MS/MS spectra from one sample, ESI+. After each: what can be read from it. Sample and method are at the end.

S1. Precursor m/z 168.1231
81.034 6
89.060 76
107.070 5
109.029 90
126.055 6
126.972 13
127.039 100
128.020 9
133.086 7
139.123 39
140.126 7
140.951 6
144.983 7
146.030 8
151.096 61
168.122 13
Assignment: Ion C6H18NO4+, likely [M+NH4]+ of C6H14O4; structure open. Some main peaks are unassigned, so the spectrum may be mixed. Observed at 1666 s.

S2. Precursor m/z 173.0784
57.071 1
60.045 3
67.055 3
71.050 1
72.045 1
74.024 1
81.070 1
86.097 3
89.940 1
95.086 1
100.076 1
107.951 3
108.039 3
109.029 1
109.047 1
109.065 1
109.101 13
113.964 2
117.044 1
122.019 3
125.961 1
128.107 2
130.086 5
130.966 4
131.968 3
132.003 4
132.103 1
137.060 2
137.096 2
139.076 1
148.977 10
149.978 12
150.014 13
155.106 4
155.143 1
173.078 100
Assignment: Small ions: 100.076 C5H10NO+, 57.071 C4H9+. Observed at 1667 s.

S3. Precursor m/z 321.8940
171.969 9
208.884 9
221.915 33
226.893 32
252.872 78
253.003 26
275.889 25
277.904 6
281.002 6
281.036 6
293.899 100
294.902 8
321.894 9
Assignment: Likely inorganic or metal-containing ion. Observed at 1666 s.

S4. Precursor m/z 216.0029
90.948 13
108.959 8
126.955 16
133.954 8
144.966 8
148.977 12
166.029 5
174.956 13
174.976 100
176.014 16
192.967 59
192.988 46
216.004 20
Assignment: Likely inorganic or metal-containing ion. Observed at 1660 s.

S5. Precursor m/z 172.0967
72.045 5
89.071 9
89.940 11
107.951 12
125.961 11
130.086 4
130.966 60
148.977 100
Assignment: Tentative composition C8H14NO3+. This spectrum alone may not be enough to confirm it. Some main peaks are unassigned, so the spectrum may be mixed. Observed at 1665 s.

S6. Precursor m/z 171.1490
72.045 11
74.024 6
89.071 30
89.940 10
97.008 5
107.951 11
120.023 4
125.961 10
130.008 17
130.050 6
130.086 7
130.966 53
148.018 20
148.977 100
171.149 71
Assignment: Tentative composition C9H19N2O+. This spectrum alone may not be enough to confirm it. Some main peaks are unassigned, so the spectrum may be mixed. Observed at 1668 s.

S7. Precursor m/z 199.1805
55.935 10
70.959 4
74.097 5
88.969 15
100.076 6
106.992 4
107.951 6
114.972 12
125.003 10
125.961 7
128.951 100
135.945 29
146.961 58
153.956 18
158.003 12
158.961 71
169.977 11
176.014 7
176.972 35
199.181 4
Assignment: Tentative composition C11H23N2O+. This spectrum alone may not be enough to confirm it. Some main peaks are unassigned, so the spectrum may be mixed. Observed at 1669 s.

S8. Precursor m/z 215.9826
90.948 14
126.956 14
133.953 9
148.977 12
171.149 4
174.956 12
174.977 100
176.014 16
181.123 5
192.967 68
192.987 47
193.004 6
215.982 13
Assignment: Likely inorganic or metal-containing ion. Observed at 1668 s.

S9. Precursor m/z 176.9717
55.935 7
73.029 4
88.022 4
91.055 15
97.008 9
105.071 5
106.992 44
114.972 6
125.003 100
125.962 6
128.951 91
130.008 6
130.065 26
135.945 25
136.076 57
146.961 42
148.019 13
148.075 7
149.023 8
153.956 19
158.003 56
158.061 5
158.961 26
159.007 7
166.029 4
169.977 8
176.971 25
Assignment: Tentative composition C3H7Cl2O4+. Some main peaks are unassigned, so the spectrum may be mixed. Observed at 1669 s.

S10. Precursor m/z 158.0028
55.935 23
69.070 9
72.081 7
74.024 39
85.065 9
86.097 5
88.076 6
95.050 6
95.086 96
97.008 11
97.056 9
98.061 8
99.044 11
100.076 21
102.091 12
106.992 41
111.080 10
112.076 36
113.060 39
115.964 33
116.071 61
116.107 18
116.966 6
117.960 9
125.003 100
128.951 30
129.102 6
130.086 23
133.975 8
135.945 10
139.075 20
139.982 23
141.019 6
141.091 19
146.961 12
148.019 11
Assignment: No annotation. Observed at 1662 s.

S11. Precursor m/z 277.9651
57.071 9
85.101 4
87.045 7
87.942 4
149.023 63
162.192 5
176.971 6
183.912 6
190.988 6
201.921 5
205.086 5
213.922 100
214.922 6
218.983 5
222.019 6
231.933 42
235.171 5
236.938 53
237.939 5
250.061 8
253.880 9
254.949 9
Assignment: Tentative composition C9H6NNaO4PS+. Observed at 1667 s.

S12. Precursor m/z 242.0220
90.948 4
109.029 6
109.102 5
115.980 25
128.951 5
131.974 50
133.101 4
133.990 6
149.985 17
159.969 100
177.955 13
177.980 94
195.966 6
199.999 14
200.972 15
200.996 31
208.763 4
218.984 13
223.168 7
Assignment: Likely inorganic or metal-containing ion. Observed at 1669 s.

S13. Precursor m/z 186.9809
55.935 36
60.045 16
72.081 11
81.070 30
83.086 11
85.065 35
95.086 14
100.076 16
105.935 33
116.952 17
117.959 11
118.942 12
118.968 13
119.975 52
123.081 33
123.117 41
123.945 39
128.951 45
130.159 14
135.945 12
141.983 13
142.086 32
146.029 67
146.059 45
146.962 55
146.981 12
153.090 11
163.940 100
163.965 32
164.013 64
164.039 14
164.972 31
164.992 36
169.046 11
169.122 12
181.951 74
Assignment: Unknown. Observed at 1669 s.

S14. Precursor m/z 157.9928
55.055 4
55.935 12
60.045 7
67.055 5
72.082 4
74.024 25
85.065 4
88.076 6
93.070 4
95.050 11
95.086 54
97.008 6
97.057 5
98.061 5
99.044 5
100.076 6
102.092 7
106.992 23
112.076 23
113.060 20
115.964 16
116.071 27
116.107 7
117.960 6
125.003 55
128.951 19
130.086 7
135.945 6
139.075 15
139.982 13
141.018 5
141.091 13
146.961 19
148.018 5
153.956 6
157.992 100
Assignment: Losses from the precursor: H2O to 139.982. Observed at 1668 s.

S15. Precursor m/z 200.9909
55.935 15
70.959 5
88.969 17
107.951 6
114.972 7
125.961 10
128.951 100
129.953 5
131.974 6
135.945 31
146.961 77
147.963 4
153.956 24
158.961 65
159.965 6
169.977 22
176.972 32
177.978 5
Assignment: Likely inorganic or metal-containing ion. Observed at 1668 s.

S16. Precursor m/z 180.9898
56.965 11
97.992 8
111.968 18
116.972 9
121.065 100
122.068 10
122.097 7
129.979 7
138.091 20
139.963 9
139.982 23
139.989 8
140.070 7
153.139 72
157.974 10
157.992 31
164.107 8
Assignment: Likely inorganic or metal-containing ion. Observed at 1661 s.

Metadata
Organisms in the study include: Maribacter ulvicola strain DSM 15366, Algoriphagus sp. PR1, Zobellia uliginosa, Labrenzia sp. 011
Extract: SPE with methanol steps (20, 50, 100%)
Medium: marine broth
Title: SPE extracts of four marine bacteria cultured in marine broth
Tags: Marine bacteria
Accession: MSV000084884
